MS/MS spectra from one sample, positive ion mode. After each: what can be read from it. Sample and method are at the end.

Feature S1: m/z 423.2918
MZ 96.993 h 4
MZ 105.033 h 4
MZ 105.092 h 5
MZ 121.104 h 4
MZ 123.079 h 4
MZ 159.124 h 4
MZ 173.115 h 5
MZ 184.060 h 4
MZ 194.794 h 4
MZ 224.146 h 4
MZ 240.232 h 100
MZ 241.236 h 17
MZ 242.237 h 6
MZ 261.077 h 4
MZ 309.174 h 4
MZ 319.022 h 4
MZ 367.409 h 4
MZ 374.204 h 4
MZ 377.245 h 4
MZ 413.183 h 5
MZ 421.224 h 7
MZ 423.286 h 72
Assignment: Peaks explained: 377.245 C18H37N2O4S+, 240.232 C15H30NO+, 184.060 C8H10NO4+, 173.115 C9H17O3+, 105.092 C5H13O2+. Likely CCCCCCCCCCCC(=O)NCCC[N+](C)(C)CC(O)CS(=O)(=O)[O-] or a close isomer (C20H42N2O5S, [M+H]+). Likely class: Fatty Acyls. It comes off at 4.5 min.
Candidates for C20H42N2O5S [M+H]+, with the chance of each: CCCCCCCCCCCC(=O)NCCC[N+](C)(C)CC(O)CS(=O)(=O)[O-]: 71% | none of these: 29%

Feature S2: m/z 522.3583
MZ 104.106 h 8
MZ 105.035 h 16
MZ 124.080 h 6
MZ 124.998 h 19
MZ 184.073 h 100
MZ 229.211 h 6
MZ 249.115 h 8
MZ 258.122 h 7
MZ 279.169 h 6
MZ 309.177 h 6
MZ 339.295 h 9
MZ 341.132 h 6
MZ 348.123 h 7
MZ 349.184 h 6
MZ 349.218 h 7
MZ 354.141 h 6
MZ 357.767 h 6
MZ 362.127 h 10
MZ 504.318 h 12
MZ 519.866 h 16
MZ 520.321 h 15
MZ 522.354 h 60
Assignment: Fragment formulas: 279.169 C13H28O4P+, 258.122 C12H21NO3P+, 124.998 C2H6O4P+, 104.106 C5H14NO+. Tentative composition C26H53NO7P+. Likely class: Glycerophospholipids. It comes off at 5.9 min.

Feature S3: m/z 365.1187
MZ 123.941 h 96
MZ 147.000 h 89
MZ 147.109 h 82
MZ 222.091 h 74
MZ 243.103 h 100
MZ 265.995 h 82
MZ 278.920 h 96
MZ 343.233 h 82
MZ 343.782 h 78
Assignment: Tentative composition C16H22NaO8+. This ion alone may not settle the call. It comes off at 8.9 min.

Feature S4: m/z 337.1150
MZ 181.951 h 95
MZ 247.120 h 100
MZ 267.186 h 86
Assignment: Tentative composition C17H18N2NaO4+. It comes off at 8.9 min.

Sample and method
Organism: Homo sapiens
Instrument: maXis
Material: skin swab
Dataset: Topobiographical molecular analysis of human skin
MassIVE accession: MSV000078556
